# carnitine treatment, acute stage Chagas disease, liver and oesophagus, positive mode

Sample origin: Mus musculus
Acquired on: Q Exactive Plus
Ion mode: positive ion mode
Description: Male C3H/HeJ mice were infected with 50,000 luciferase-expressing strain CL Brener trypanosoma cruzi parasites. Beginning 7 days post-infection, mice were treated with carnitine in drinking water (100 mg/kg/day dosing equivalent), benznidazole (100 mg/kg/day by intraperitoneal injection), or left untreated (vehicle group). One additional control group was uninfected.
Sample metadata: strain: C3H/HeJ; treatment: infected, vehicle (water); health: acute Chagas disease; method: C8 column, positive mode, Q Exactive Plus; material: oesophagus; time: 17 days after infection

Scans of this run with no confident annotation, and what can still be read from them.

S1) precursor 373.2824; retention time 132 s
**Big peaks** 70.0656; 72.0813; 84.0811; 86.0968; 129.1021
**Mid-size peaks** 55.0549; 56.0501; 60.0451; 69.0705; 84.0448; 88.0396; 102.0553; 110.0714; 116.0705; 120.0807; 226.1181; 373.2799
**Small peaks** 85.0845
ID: Tentatively Lys-Ile-Leu, CCC(C)C(NC(=O)C(N)CCCCN)C(=O)NC(CC(C)C)C(=O)O or a related isomer (C18H36N4O4, [M+H]+). Likely class: Polypeptides. Estimated probability 0.52.
Fragment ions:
- 55.0549 = C4H7+
- 56.0501 = C3H6N+
- 60.0451 = C2H6NO+
- 69.0705 = C5H9+
- 70.0656 = C4H8N+
- 72.0813 = C4H10N+
- 84.0448 = C4H6NO+
- 84.0811 = C5H10N+
- 86.0968 = C5H12N+
- 88.0396 = C3H6NO2+
- 102.0553 = C4H8NO2+
- 110.0714 = C5H8N3+
- 116.0705 = C5H10NO2+
- 120.0807 = C8H10N+
- 129.1021 = C6H13N2O+
- 373.2799 = precursor

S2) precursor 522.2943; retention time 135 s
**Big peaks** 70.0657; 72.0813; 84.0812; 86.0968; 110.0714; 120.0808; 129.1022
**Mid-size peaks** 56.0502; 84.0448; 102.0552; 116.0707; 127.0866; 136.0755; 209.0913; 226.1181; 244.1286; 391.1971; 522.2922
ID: C25H40N5O7+; most likely C25H39N5O7 as [M+H]+. No structure assigned. Estimated probability 0.71.
Fragment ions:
- 56.0502 = C3H6N+
- 70.0657 = C4H8N+
- 72.0813 = C4H10N+
- 84.0448 = C4H6NO+
- 84.0812 = C5H10N+
- 86.0968 = C5H12N+
- 102.0552 = C4H8NO2+
- 110.0714 = C5H8N3+
- 116.0707 = C5H10NO2+
- 120.0808 = C8H10N+
- 127.0866 = C6H11N2O+
- 129.1022 = C6H13N2O+
- 136.0755 = C8H10NO+
- 226.1181 = C10H16N3O3+
- 244.1286 = C10H18N3O4+
- 391.1971 = C19H27N4O5+
- 522.2922 = precursor

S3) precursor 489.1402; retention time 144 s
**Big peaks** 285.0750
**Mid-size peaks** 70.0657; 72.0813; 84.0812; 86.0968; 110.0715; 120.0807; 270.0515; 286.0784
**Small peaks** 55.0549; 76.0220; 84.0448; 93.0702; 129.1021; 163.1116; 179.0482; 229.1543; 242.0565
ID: Fragments with one fitting formula: 120.0807 C8H10N+, 110.0715 C5H8N3+, 86.0968 C5H12N+, 84.0812 C5H10N+, 72.0813 C4H10N+, 70.0657 C4H8N+. Often a marker: 70.0657 (proline immonium); isomers are possible.

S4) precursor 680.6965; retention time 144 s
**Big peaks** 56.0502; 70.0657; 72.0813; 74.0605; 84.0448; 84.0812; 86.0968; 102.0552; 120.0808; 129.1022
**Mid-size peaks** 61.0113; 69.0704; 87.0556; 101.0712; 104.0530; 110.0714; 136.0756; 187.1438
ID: Fragments with one fitting formula: 120.0808 C8H10N+, 110.0714 C5H8N3+, 102.0552 C4H8NO2+, 101.0712 C4H9N2O+, 87.0556 C3H7N2O+, 86.0968 C5H12N+, 84.0812 C5H10N+, 84.0448 C4H6NO+, 74.0605 C3H8NO+, 72.0813 C4H10N+, 70.0657 C4H8N+, 69.0704 C5H9+, 56.0502 C3H6N+. Often a marker: 120.0808 (phenylalanine immonium), 110.0714 (histidine immonium), 84.0812 (lysine or pipecolate immonium); isomers are possible.

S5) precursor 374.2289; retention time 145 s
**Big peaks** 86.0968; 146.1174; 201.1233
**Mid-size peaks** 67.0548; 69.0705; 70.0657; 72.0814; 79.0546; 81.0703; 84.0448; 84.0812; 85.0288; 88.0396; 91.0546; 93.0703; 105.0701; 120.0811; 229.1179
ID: C17H32N3O6+; most likely C17H31N3O6 as [M+H]+. No structure assigned. Estimated probability 0.78.
Fragment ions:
- 67.0548 = C5H7+
- 69.0705 = C5H9+
- 70.0657 = C4H8N+
- 72.0814 = C4H10N+
- 79.0546 = C6H7+
- 81.0703 = C6H9+
- 84.0448 = C4H6NO+
- 84.0812 = C5H10N+
- 85.0288 = C4H5O2+
- 86.0968 = C5H12N+
- 88.0396 = C3H6NO2+
- 91.0546 = C7H7+
- 93.0703 = C7H9+
- 105.0701 = C8H9+
- 120.0811 = C8H10N+
- 146.1174 = C7H16NO2+
- 201.1233 = C9H17N2O3+
- 229.1179 = C10H17N2O4+

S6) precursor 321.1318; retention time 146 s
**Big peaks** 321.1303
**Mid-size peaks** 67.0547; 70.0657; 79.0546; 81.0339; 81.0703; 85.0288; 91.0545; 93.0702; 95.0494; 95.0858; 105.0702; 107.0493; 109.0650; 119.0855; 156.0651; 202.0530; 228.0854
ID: Fragments with one fitting formula: 119.0855 C9H11+, 109.0650 C7H9O+, 105.0702 C8H9+, 95.0858 C7H11+, 95.0494 C6H7O+, 93.0702 C7H9+, 91.0545 C7H7+, 85.0288 C4H5O2+, 81.0703 C6H9+, 81.0339 C5H5O+, 79.0546 C6H7+, 70.0657 C4H8N+, 67.0547 C5H7+. Often a marker: 91.0545 (benzyl or tropylium), 70.0657 (proline immonium); isomers are possible.

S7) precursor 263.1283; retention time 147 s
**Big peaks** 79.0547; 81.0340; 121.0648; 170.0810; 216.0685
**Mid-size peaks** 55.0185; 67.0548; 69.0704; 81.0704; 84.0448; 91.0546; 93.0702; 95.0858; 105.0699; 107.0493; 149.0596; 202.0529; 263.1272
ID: Fragments with one fitting formula: 107.0493 C7H7O+, 105.0699 C8H9+, 95.0858 C7H11+, 93.0702 C7H9+, 91.0546 C7H7+, 84.0448 C4H6NO+, 81.0704 C6H9+, 81.0340 C5H5O+, 79.0547 C6H7+, 69.0704 C5H9+, 67.0548 C5H7+, 55.0185 C3H3O+. Often a marker: 91.0546 (benzyl or tropylium); isomers are possible.

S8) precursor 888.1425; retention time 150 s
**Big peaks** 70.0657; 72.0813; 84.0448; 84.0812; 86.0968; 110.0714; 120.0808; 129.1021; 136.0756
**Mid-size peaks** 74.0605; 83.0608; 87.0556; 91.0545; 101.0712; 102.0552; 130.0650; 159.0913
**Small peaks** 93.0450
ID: Fragments with one fitting formula: 159.0913 C10H11N2+, 130.0650 C9H8N+, 120.0808 C8H10N+, 110.0714 C5H8N3+, 102.0552 C4H8NO2+, 101.0712 C4H9N2O+, 91.0545 C7H7+, 87.0556 C3H7N2O+, 86.0968 C5H12N+, 84.0812 C5H10N+, 84.0448 C4H6NO+, 83.0608 C4H7N2+, 74.0605 C3H8NO+, 72.0813 C4H10N+, 70.0657 C4H8N+. Often a marker: 120.0808 (phenylalanine immonium), 110.0714 (histidine immonium), 86.0968 (leucine or isoleucine immonium); isomers are possible.
